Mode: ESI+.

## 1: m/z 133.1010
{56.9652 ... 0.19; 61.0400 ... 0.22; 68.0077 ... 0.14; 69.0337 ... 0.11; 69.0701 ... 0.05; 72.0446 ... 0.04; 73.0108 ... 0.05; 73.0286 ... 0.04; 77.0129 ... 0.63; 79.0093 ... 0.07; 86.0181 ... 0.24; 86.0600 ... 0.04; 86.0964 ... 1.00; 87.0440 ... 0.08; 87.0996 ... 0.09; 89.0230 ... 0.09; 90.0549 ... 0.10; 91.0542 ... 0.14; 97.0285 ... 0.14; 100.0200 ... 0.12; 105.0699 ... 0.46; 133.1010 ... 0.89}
Mass differences fit C2H4 to 105.0699, C3H6 to 91.0542. By mass alone: 105.0699 C8H9+, 91.0542 C7H7+. No confident formula. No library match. Eluted at 3.1 min.

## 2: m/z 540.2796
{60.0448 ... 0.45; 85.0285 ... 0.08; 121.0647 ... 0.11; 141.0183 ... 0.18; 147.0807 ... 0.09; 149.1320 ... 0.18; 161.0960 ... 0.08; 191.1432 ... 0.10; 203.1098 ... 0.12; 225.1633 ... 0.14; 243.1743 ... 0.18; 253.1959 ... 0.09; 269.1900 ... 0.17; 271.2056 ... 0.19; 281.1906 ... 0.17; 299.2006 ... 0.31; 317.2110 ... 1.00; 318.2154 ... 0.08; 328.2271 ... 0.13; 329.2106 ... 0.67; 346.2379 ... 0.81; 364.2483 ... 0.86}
Best ion formula, uncertain: C27H42NO10+. Confidence 0.59. Eluted at 3.3 min.
Fragment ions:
  m/z 60.0448 C2H6NO+
  m/z 85.0285 C4H5O2+
  m/z 121.0647 C8H9O+
  m/z 141.0183 C6H5O4+
  m/z 147.0807 C10H11O+
  m/z 149.1320 C11H17+
  m/z 161.0960 C11H13O+
  m/z 191.1432 C13H19O+
  m/z 225.1633 C17H21+
  m/z 243.1743 C17H23O+
  m/z 253.1959 C19H25+
  m/z 269.1900 C19H25O+
  m/z 271.2056 C19H27O+
  m/z 281.1906 C20H25O+
  m/z 299.2006 C20H27O2+
  m/z 317.2110 C20H29O3+
  m/z 328.2271 C21H30NO2+
  m/z 329.2106 C21H29O3+
  m/z 346.2379 C21H32NO3+
  m/z 364.2483 C21H34NO4+

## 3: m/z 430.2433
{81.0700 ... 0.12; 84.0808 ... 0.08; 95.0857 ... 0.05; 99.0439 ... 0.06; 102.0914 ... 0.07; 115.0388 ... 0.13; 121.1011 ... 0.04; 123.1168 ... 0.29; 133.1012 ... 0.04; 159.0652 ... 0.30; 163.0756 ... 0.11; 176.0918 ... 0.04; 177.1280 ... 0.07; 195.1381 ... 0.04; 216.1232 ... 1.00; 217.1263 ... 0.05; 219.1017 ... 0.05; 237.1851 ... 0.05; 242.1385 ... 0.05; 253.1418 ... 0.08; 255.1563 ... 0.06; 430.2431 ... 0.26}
Likely COC(=O)CCC(=O)OCCN1C(C)(C)CC(OC(=O)CCC(=O)OC)CC1(C)C (C21H35NO8, [M+H]+). Confidence 0.75. Eluted at 3.1 min.
Fragment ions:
  m/z 81.0700 C6H9+
  m/z 84.0808 C5H10N+ tetrahydropyridinium (piperidine type)
  m/z 95.0857 C7H11+
  m/z 99.0439 C5H7O2+
  m/z 102.0914 C5H12NO+
  m/z 115.0388 C5H7O3+
  m/z 121.1011 C9H13+
  m/z 123.1168 C9H15+
  m/z 133.1012 C10H13+
  m/z 159.0652 C7H11O4+
  m/z 163.0756 C10H11O2+
  m/z 176.0918 C7H14NO4+
  m/z 177.1280 C12H17O+
  m/z 195.1381 C12H19O2+
  m/z 216.1232 C10H18NO4+
  m/z 219.1017 C13H15O3+
  m/z 237.1851 C15H25O2+
  m/z 242.1385 C12H20NO4+
  m/z 430.2431 C21H36NO8+ (precursor)
Chance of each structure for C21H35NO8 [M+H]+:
  COC(=O)CCC(=O)OCCN1C(C)(C)CC(OC(=O)CCC(=O)OC)CC1(C)C, p=75%
  other, p=25%

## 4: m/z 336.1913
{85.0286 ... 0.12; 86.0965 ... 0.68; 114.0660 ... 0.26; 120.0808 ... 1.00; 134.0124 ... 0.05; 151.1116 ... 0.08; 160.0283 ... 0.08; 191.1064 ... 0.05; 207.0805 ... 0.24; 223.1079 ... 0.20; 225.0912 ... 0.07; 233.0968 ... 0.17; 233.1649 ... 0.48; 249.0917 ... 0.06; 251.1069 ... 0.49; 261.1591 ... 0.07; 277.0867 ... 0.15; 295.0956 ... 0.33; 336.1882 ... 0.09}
Tentatively Leu-Phe-Gly, CC(C)CC(N)C(=O)NC(Cc1ccccc1)C(=O)NCC(=O)O or a related isomer (C17H25N3O4, [M+H]+). Confidence 0.51. Eluted at 3.1 min.
Fragment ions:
  m/z 85.0286 C4H5O2+
  m/z 86.0965 C5H12N+
  m/z 114.0660 C4H8N3O+
  m/z 120.0808 C8H10N+
  m/z 151.1116 C10H15O+
  m/z 191.1064 C12H15O2+
  m/z 207.0805 C15H11O+
  m/z 223.1079 C11H15N2O3+
  m/z 225.0912 C15H13O2+
  m/z 233.1649 C14H21N2O+
  m/z 261.1591 C15H21N2O2+ (loss of C2H5NO2)
  m/z 336.1882 C17H26N3O4+ (precursor)
Chance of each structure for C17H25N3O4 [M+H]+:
  Leu-Phe-Gly, CC(C)CC(N)C(=O)NC(Cc1ccccc1)C(=O)NCC(=O)O, p=19%
  other, p=81%

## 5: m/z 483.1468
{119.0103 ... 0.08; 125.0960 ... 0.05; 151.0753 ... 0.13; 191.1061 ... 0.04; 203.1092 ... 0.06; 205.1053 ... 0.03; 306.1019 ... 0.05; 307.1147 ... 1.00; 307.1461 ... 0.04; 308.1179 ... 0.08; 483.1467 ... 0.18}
C20H28NaO12+; most likely C20H28O12 as [M+Na]+. No structure assigned. Confidence 0.74. Eluted at 3.2 min.
Fragment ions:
  m/z 119.0103 C5H4NaO2+
  m/z 125.0960 C8H13O+
  m/z 151.0753 C9H11O2+
  m/z 307.1147 C14H20NaO6+
  m/z 483.1467 C20H28NaO12+ (precursor)

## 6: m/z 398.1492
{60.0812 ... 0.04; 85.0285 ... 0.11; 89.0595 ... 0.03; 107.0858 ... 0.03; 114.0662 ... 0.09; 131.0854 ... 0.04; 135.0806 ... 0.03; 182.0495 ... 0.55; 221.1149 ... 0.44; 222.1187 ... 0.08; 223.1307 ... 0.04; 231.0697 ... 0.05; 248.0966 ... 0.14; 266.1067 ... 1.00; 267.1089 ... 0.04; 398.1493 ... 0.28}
C16H24N5O5S+; most likely C16H23N5O5S as [M+H]+. No structure assigned. Confidence 0.83. Eluted at 3.2 min.
Fragment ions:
  m/z 85.0285 C4H5O2+
  m/z 114.0662 C4H8N3O+
  m/z 182.0495 C6H8N5S+
  m/z 221.1149 C11H15N3O2+•
  m/z 231.0697 C11H11N4S+
  m/z 248.0966 C11H14N5S+
  m/z 266.1067 C11H16N5OS+
  m/z 398.1493 C16H24N5O5S+ (precursor)
Chance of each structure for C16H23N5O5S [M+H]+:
  2-Methylthioribosyl-trans-zeatin, CSc1nc(NCC=C(C)CO)c2ncn(C3OC(CO)C(O)C3O)c2n1, p=49%
  CSc1nc(NC(O)C=C(C)C)c2ncn(C3OC(CO)C(O)C3O)c2n1, p=3%
  other, p=48%

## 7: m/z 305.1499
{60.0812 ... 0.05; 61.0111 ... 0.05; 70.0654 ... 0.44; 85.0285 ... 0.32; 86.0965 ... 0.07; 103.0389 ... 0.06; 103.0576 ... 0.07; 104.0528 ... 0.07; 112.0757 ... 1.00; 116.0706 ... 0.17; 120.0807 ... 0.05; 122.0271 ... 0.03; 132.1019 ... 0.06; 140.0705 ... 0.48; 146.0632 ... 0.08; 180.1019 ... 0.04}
C16H21N2O4+; most likely C16H20N2O4 as [M+H]+. No structure assigned. Likely class: Carboxylic acids and derivatives. This scan alone may not settle the call. Confidence 0.88. Eluted at 3.1 min.
Fragment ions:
  m/z 60.0812 C3H10N+
  m/z 70.0654 C4H8N+
  m/z 85.0285 C4H5O2+
  m/z 86.0965 C5H12N+
  m/z 103.0389 C4H7O3+
  m/z 112.0757 C6H10NO+
  m/z 116.0706 C5H10NO2+
  m/z 120.0807 C8H10N+
  m/z 132.1019 C6H14NO2+
  m/z 140.0705 C7H10NO2+
Chance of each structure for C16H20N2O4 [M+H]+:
  CC(=O)N1CCCC1C(=O)NC(Cc1ccccc1)C(=O)O, p=15%
  CC(=O)NC(Cc1ccccc1)C(=O)N1CCCC1C(=O)O, p=4%
  other, p=81%

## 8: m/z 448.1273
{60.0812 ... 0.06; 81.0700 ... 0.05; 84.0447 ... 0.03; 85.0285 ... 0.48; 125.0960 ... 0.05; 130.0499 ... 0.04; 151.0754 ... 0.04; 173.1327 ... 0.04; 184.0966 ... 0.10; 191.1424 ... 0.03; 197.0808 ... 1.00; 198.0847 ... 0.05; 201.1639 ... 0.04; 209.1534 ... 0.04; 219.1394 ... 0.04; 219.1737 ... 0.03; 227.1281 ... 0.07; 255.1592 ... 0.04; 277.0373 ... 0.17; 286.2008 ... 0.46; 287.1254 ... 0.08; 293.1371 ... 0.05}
Formula candidates: C18H28NO8P2+ (93% of fragment height). Under C18H28NO8P2+: assigned ions: 293.1371 C16H21O5+, 286.2008 C15H28NO4+, 255.1592 C14H23O4+, 227.1281 C12H19O4+, 201.1639 C15H21+, 197.0808 C10H13O4+, 184.0966 C9H14NO3+, 125.0960 C8H13O+, 85.0285 C4H5O2+, 81.0700 C6H9+, 60.0812 C3H10N+. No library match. Eluted at 3.0 min.

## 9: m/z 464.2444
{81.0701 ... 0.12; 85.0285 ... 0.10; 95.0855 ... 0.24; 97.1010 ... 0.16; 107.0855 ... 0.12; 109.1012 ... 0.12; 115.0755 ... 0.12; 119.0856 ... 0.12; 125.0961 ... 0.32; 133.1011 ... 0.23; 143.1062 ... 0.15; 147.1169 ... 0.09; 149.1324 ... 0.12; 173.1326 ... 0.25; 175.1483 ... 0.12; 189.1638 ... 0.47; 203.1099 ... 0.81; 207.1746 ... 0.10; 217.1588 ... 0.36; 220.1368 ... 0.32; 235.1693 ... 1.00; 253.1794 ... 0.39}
By mass alone: 173.1326 C13H17+, 149.1324 C11H17+, 147.1169 C11H15+, 133.1011 C10H13+, 125.0961 C8H13O+, 119.0856 C9H11+, 115.0755 C6H11O2+, 109.1012 C8H13+, 107.0855 C8H11+, 97.1010 C7H13+, 95.0855 C7H11+, 85.0285 C4H5O2+, 81.0701 C6H9+. Formula candidates: C25H38NO5S+ (100% of fragment height). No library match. Eluted at 3.3 min.

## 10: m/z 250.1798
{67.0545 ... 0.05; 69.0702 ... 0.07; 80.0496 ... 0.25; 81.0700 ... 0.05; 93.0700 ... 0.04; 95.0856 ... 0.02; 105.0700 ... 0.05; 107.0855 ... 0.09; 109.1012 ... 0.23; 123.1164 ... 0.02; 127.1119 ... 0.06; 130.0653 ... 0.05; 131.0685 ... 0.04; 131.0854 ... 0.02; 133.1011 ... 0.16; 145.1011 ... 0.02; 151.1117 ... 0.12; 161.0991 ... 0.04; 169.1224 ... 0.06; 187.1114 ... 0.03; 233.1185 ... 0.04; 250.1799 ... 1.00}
C15H24NO2+; most likely C15H24NO2 as [M]+. No structure assigned. Confidence 0.78. Eluted at 3.0 min.
Fragment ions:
  m/z 67.0545 C5H7+
  m/z 69.0702 C5H9+
  m/z 80.0496 C5H6N+
  m/z 81.0700 C6H9+
  m/z 93.0700 C7H9+
  m/z 95.0856 C7H11+
  m/z 105.0700 C8H9+
  m/z 107.0855 C8H11+
  m/z 109.1012 C8H13+
  m/z 123.1164 C9H15+
  m/z 127.1119 C8H15O+
  m/z 130.0653 C9H8N+
  m/z 131.0854 C10H11+
  m/z 133.1011 C10H13+
  m/z 145.1011 C11H13+
  m/z 151.1117 C10H15O+ (loss of C5H9NO)
  m/z 169.1224 C10H17O2+ (loss of C5H7N)
  m/z 187.1114 C13H15O+ (loss of C2H9NO)
  m/z 250.1799 C15H24NO2+ (precursor)
Chance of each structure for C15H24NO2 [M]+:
  10-pyridin-1-ium-1-yldecanoic acid, O=C(O)CCCCCCCCC[n+]1ccccc1, p=49%
  other, p=51%

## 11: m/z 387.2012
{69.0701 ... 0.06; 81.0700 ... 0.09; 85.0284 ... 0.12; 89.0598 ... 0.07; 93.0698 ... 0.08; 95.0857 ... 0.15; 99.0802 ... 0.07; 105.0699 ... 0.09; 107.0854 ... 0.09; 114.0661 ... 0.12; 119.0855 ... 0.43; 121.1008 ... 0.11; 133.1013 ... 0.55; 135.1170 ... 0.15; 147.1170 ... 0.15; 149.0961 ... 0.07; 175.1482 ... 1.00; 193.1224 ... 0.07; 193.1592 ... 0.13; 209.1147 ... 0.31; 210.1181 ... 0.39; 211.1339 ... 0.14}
C19H31O8+; most likely C19H30O8 as [M+H]+. No structure assigned. Confidence 0.79. Eluted at 3.1 min.
Fragment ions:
  m/z 69.0701 C5H9+
  m/z 81.0700 C6H9+
  m/z 85.0284 C4H5O2+
  m/z 89.0598 C4H9O2+
  m/z 93.0698 C7H9+
  m/z 95.0857 C7H11+
  m/z 99.0802 C6H11O+
  m/z 105.0699 C8H9+
  m/z 107.0854 C8H11+
  m/z 119.0855 C9H11+
  m/z 121.1008 C9H13+
  m/z 133.1013 C10H13+
  m/z 135.1170 C10H15+
  m/z 147.1170 C11H15+
  m/z 149.0961 C10H13O+
  m/z 175.1482 C13H19+
  m/z 193.1224 C12H17O2+
  m/z 193.1592 C13H21O+

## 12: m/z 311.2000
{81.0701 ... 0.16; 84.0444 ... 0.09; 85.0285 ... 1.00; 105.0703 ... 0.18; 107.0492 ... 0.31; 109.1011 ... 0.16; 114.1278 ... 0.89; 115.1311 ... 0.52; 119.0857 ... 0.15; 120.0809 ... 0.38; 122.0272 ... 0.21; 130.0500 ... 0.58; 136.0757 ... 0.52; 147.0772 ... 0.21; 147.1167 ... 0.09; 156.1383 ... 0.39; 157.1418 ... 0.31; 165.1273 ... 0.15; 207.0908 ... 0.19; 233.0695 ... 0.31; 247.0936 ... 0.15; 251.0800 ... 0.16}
By mass alone: 165.1273 C11H17O+, 147.1167 C11H15+, 120.0809 C8H10N+, 119.0857 C9H11+, 114.1278 C7H16N+, 109.1011 C8H13+, 107.0492 C7H7O+, 105.0703 C8H9+, 85.0285 C4H5O2+, 84.0444 C4H6NO+, 81.0701 C6H9+. Often a marker: 120.0809 (phenylalanine immonium); isomers are possible. No confident formula. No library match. Eluted at 3.0 min.

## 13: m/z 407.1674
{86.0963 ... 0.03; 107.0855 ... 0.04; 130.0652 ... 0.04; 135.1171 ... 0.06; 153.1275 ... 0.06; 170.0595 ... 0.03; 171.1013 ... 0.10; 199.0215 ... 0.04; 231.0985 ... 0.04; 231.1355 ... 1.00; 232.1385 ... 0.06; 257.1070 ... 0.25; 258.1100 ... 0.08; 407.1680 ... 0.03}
C19H28NaO8+; most likely C19H28O8 as [M+Na]+. No structure assigned. Confidence 0.76. Eluted at 3.1 min.
Fragment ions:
  m/z 135.1171 C10H15+
  m/z 153.1275 C10H17O+
  m/z 171.1013 C9H15O3+
  m/z 231.0985 C12H16NaO3+
  m/z 231.1355 C13H20NaO2+
  m/z 407.1680 C19H28NaO8+ (precursor)

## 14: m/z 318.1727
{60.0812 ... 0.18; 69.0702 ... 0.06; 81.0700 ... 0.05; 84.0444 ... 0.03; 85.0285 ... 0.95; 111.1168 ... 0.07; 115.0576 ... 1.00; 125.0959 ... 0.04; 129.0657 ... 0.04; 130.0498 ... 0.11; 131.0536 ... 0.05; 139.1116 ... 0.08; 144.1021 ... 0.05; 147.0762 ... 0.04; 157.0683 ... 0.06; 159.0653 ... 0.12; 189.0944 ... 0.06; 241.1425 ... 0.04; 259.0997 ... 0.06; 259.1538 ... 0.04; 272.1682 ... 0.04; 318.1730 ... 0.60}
Formula candidates: C15H28NO4S+ (88% of fragment height). The first would be C15H27NO4S as [M+H]+. Under C15H28NO4S+: assigned ions: 259.0997 C12H19O4S+, 241.1425 C13H21O4+, 189.0944 C9H17O2S+, 159.0653 C7H11O4+, 157.0683 C8H13OS+, 144.1021 C7H14NO2+, 139.1116 C9H15O+, 130.0498 C5H8NO3+, 115.0576 C6H11S+, 111.1168 C8H15+, 85.0285 C4H5O2+, 81.0700 C6H9+, 69.0702 C5H9+, 60.0812 C3H10N+. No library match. Eluted at 3.1 min.

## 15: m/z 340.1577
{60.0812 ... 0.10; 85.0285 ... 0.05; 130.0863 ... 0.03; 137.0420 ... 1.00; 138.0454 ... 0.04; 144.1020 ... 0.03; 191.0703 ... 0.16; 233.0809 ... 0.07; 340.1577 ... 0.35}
C17H26NO4S+; most likely C17H26NO4S as [M]+. No structure assigned. Confidence 0.76. Eluted at 3.3 min.
Fragment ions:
  m/z 60.0812 C3H10N+
  m/z 85.0285 C4H5O2+
  m/z 137.0420 C8H9S+
  m/z 191.0703 C11H11O3+
  m/z 233.0809 C13H13O4+
  m/z 340.1577 C17H26NO4S+ (precursor)
Chance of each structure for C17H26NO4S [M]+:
  CSC(CC(=O)OC(CC(=O)O)C[N+](C)(C)C)c1ccccc1 (in silico), p=16%
  other, p=84%

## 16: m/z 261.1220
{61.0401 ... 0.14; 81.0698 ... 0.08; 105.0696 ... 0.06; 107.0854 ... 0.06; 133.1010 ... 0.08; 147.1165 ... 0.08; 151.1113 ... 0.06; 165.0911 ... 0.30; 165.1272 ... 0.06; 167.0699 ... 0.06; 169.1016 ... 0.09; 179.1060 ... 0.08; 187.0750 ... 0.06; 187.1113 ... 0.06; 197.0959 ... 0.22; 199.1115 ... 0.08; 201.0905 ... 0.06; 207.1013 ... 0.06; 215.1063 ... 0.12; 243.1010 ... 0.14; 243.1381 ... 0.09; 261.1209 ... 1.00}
Best ion formula, uncertain: C12H16F3N2O+. The call may need more than this one scan. Eluted at 3.1 min.

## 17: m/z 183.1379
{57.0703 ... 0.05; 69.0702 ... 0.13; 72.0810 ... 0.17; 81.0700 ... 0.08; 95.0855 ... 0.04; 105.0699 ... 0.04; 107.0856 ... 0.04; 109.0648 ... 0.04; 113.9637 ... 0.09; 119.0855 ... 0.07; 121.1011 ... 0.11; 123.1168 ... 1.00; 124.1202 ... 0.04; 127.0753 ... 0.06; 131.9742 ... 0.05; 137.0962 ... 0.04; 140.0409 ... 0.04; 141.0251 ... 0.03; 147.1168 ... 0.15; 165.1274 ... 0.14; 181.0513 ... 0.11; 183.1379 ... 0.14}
C11H19O2+; most likely C11H18O2 as [M+H]+. No structure assigned. Confidence 0.78. Eluted at 3.2 min.
Fragment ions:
  m/z 57.0703 C4H9+
  m/z 69.0702 C5H9+
  m/z 81.0700 C6H9+
  m/z 95.0855 C7H11+ (loss of C4H8O2)
  m/z 105.0699 C8H9+ (loss of C3H10O2)
  m/z 119.0855 C9H11+ (loss of C2H8O2)
  m/z 121.1011 C9H13+ (loss of C2H6O2)
  m/z 123.1168 C9H15+ (loss of C2H4O2)
  m/z 127.0753 C7H11O2+ (loss of C4H8)
  m/z 137.0962 C9H13O+ (loss of C2H6O)
  m/z 147.1168 C11H15+ (loss of 2 H2O)
  m/z 165.1274 C11H17O+ (loss of H2O)
  m/z 183.1379 C11H19O2+ (precursor)
Chance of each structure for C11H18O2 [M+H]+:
  CC1(C)CCCC2(C)OC(=O)CC12, p=9%
  6-(3-hexenyl)tetrahydro-2H-pyran-2-one, CCC=CCCC1CCCC(=O)O1, p=7%
  other, p=84%

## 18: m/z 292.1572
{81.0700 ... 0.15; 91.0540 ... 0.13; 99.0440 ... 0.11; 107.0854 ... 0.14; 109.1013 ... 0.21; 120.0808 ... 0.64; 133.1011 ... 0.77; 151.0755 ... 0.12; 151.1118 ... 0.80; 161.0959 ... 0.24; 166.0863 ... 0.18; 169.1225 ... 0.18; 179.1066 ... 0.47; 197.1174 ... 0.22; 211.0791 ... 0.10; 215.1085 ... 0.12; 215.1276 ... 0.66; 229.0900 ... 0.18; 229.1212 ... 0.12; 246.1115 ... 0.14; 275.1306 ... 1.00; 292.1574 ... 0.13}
Best ion formula, uncertain: C13H26NO4S+. Confidence 0.81. Eluted at 3.1 min.
Fragment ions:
  m/z 81.0700 C6H9+
  m/z 91.0540 C7H7+
  m/z 99.0440 C5H7O2+
  m/z 107.0854 C8H11+
  m/z 109.1013 C8H13+
  m/z 133.1011 C10H13+
  m/z 151.0755 C9H11O2+
  m/z 151.1118 C10H15O+
  m/z 161.0959 C11H13O+
  m/z 169.1225 C10H17O2+
  m/z 179.1066 C11H15O2+
  m/z 197.1174 C11H17O3+ (loss of C2H9NOS)
  m/z 211.0791 C11H15O2S+ (loss of C2H11NO2)
  m/z 215.1276 C11H19O4+ (loss of C2H7NS)
  m/z 229.0900 C11H17O3S+ (loss of C2H9NO)
  m/z 275.1306 C13H23O4S+ (loss of NH3)
  m/z 292.1574 C13H26NO4S+ (precursor)

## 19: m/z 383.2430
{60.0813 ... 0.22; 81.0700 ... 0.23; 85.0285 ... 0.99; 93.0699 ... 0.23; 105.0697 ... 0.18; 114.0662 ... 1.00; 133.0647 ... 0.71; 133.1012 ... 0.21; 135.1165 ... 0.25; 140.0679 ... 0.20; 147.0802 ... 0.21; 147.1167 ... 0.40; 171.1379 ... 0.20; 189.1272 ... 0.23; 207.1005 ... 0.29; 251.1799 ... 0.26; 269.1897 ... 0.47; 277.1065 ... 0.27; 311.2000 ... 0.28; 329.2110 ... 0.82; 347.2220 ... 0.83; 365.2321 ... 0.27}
C21H35O6+; most likely C21H34O6 as [M+H]+. No structure assigned. This scan alone may not settle the call. Confidence 0.87. Eluted at 3.2 min.
Fragment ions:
  m/z 81.0700 C6H9+
  m/z 85.0285 C4H5O2+
  m/z 93.0699 C7H9+
  m/z 105.0697 C8H9+
  m/z 133.0647 C9H9O+
  m/z 133.1012 C10H13+
  m/z 135.1165 C10H15+
  m/z 147.0802 C10H11O+
  m/z 147.1167 C11H15+
  m/z 171.1379 C10H19O2+
  m/z 189.1272 C13H17O+
  m/z 207.1005 C12H15O3+
  m/z 251.1799 C19H23+
  m/z 269.1897 C19H25O+
  m/z 311.2000 C21H27O2+ (loss of H8O4)
  m/z 329.2110 C21H29O3+ (loss of 3 H2O)
  m/z 347.2220 C21H31O4+ (loss of 2 H2O)
  m/z 365.2321 C21H33O5+ (loss of H2O)

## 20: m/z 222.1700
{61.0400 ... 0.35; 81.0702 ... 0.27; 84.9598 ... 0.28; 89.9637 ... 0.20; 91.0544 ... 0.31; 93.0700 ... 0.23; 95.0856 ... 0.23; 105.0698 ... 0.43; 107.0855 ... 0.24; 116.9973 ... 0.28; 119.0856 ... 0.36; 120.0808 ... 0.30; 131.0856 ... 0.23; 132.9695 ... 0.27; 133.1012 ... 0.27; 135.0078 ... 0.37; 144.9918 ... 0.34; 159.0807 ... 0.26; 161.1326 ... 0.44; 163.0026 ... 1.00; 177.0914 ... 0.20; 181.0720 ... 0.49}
Best ion formula, uncertain: C10H24NO4+. Another ion of the same compound would help confirm this. Some main peaks are unassigned, so the spectrum may be mixed. Eluted at 3.0 min.

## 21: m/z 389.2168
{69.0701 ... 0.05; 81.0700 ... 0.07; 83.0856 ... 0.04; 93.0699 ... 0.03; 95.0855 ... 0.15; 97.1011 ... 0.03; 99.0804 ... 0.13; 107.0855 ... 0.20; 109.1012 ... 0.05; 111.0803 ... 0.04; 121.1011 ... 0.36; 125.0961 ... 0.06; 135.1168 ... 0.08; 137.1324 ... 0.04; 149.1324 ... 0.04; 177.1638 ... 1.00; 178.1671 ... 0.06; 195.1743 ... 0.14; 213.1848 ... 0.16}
C19H33O8+; most likely C19H32O8 as [M+H]+. No structure assigned. Confidence 0.86. Eluted at 3.2 min.
Fragment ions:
  m/z 69.0701 C5H9+
  m/z 81.0700 C6H9+
  m/z 83.0856 C6H11+
  m/z 95.0855 C7H11+
  m/z 99.0804 C6H11O+
  m/z 107.0855 C8H11+
  m/z 109.1012 C8H13+
  m/z 111.0803 C7H11O+
  m/z 121.1011 C9H13+
  m/z 125.0961 C8H13O+
  m/z 135.1168 C10H15+
  m/z 137.1324 C10H17+
  m/z 177.1638 C13H21+
  m/z 195.1743 C13H23O+
  m/z 213.1848 C13H25O2+

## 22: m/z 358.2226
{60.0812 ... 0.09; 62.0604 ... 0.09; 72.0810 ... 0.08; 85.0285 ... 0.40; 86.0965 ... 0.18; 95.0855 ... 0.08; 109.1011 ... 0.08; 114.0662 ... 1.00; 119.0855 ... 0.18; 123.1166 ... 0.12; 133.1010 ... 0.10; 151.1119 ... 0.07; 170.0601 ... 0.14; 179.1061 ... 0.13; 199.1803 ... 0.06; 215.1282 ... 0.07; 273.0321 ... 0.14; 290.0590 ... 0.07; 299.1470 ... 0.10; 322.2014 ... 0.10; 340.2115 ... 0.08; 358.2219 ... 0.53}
Best ion formula, uncertain: C18H32NO6+. Confidence 0.81. Eluted at 3.1 min.
Fragment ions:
  m/z 60.0812 C3H10N+
  m/z 62.0604 C2H8NO+
  m/z 72.0810 C4H10N+
  m/z 85.0285 C4H5O2+
  m/z 86.0965 C5H12N+
  m/z 95.0855 C7H11+
  m/z 109.1011 C8H13+
  m/z 119.0855 C9H11+
  m/z 123.1166 C9H15+
  m/z 133.1010 C10H13+
  m/z 151.1119 C10H15O+
  m/z 170.0601 C11H8NO+
  m/z 179.1061 C11H15O2+
  m/z 215.1282 C11H19O4+
  m/z 322.2014 C18H28NO4+ (loss of 2 H2O)
  m/z 340.2115 C18H30NO5+ (loss of H2O)
  m/z 358.2219 C18H32NO6+ (precursor)

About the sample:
Organism or sample type: Homo sapiens
Mass spectrometer: Q Exactive
Preparation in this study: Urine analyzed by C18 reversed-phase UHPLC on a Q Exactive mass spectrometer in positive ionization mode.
This injection: method: C18 RP-UHPLC positive mode, Q Exactive; clinical group: healthy; material: urine
Study: SEED Grants - - Urine
